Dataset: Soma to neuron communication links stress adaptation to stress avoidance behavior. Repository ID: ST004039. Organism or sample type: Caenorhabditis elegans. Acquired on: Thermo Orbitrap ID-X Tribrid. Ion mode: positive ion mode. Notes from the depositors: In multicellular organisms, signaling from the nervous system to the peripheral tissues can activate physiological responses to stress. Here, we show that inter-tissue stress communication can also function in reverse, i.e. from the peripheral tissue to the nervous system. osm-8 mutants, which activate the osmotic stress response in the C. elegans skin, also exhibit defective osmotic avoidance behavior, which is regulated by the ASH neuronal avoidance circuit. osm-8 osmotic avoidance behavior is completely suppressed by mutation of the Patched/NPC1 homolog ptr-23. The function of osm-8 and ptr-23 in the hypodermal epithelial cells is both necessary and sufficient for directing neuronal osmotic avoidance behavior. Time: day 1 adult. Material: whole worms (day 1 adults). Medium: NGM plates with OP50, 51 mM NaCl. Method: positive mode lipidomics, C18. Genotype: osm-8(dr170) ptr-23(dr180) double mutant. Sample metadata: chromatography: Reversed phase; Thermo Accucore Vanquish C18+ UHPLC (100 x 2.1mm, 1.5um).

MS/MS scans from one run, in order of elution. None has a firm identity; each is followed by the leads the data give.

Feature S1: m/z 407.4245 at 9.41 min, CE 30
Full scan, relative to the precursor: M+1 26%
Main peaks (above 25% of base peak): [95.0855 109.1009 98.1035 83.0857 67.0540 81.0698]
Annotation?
Tentative composition C28H55O+. Confidence 0.52.
Peak formulas, by exact mass: 109.1009 C8H13+; 95.0855 C7H11+; 83.0857 C6H11+; 81.0698 C6H9+; 67.0540 C5H7+
Chance of each structure for C28H54O [M+H]+: octacosa-19,22-dien-11-ol, CCCCCC=CCC=CCCCCCCCC(O)CCCCCCCCCC, p=16%; octacosa-19,22-dien-10-ol, CCCCCC=CCC=CCCCCCCCCC(O)CCCCCCCCC, p=6%; none of these, p=78%

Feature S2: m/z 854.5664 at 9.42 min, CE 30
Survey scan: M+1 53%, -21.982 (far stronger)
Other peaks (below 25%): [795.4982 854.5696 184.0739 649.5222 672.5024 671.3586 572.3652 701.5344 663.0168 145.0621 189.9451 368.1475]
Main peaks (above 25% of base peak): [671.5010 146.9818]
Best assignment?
C48H82NNaO8P+; most likely C48H82NO8P as [M+Na]+. No structure assigned. Class: Glycerophospholipids. Confidence 0.86.
Peak formulas, by exact mass: 854.5696 C48H82NNaO8P+ (precursor); 649.5222 C46H67NO+•; 146.9818 C2H5NaO4P+

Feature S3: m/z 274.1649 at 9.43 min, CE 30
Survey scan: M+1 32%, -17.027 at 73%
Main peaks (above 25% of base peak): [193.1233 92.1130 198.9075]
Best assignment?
Tentative composition C13H24NO5+. A better scan would help confirm this.

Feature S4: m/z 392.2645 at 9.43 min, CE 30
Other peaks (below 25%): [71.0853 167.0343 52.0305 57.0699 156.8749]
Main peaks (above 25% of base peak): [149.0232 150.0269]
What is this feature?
Tentative composition C19H38NO7+. The call may need more than this one scan. Confidence 0.67. The spectrum may be mixed.
Peak formulas, by exact mass: 167.0343 C8H7O4+; 149.0232 C8H5O3+; 71.0853 C5H11+; 57.0699 C4H9+

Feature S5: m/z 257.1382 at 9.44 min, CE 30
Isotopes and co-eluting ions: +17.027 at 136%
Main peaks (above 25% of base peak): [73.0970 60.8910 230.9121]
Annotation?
Tentative composition C13H21O5+. This ion alone may not settle the call.

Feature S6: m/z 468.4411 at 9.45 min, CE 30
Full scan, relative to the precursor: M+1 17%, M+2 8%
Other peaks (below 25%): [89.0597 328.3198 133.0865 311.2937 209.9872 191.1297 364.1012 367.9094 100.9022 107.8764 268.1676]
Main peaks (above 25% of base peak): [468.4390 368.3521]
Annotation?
Tentative composition C29H58NO3+. Confidence 0.54.
Peak formulas, by exact mass: 468.4390 C29H58NO3+ (precursor); 368.3521 C23H46NO2+; 328.3198 C20H42NO2+; 311.2937 C20H39O2+
Chance of each structure for C29H57NO3 [M+H]+: CCCCCCCCCCCCCCCCCC(=O)OCCN1C(C)(C)CC(O)CC1(C)C, p=15%; none of these, p=85%

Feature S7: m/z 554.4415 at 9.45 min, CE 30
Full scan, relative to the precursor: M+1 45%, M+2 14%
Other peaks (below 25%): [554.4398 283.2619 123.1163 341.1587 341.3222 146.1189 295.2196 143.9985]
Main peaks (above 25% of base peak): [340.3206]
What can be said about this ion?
The ion is C32H60NO6+. Class: Fatty Acyls. A better scan would help confirm this. Confidence 0.94.
Peak formulas, by exact mass: 554.4398 C32H60NO6+ (precursor); 340.3206 C21H42NO2+; 283.2619 C18H35O2+; 123.1163 C9H15+

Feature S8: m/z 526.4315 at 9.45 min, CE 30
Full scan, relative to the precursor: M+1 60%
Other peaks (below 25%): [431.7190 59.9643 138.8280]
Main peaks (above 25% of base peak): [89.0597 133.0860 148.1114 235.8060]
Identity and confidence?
Tentative composition C27H60NO8+. Confidence 0.52.

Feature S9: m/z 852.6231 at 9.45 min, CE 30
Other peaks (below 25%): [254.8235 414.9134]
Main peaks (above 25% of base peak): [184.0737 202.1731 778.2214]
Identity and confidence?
Tentative composition C47H87N3O8P+. This ion alone may not settle the call.

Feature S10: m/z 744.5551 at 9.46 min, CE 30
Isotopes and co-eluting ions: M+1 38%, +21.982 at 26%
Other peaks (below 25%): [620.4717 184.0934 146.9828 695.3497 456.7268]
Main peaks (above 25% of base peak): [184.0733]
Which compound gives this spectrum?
Tentative composition C41H79NO8P+.
Peak formulas, by exact mass: 184.0733 C5H15NO4P+

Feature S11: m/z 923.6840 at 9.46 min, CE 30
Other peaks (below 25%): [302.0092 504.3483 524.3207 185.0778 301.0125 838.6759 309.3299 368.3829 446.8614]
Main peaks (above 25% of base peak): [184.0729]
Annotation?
Tentatively the lipid PC 44:6;O (C52H92NO9P, [M+NH4]+). Confidence 0.61.
Peak formulas, by exact mass: 184.0729 C5H15NO4P+

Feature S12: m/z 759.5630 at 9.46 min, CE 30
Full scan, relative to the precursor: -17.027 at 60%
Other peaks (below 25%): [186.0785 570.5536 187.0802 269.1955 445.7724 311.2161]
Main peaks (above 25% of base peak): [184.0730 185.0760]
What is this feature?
Tentative composition C41H80N2O8P+. This ion alone may not settle the call. Confidence 0.55.
Peak formulas, by exact mass: 184.0730 C5H15NO4P+

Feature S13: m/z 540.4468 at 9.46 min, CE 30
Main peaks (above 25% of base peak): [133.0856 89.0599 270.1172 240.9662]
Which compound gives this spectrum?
C28H62NO8+; most likely C28H58O8 as [M+NH4]+. No structure assigned. Confidence 0.71.
Chance of each structure for C28H58O8 [M+NH4]+: CCCCCCCCCCCCCCOCCOCCOCCOCCOCCOCCOCCO, p=26%; none of these, p=74%

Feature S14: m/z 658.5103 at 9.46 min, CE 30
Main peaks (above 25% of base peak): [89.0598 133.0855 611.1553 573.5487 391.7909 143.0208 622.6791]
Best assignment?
Tentative composition C33H72NO11+. Confidence 0.69.
Peak formulas, by exact mass: 133.0855 C6H13O3+; 89.0598 C4H9O2+

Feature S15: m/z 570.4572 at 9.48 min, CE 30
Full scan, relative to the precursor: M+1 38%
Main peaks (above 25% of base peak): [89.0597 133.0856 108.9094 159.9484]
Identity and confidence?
Tentative composition C29H64NO9+. Confidence 0.62.
Peak formulas, by exact mass: 133.0856 C6H13O3+; 89.0597 C4H9O2+

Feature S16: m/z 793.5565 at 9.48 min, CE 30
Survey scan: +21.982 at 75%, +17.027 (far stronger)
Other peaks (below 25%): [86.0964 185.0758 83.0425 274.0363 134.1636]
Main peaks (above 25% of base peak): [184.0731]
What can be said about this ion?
C45H79NO8P+; most likely C45H78NO8P as [M+H]+. No structure assigned. Class: Glycerophospholipids. What was isolated is the M+1 isotope of that ion. Confidence 0.78.
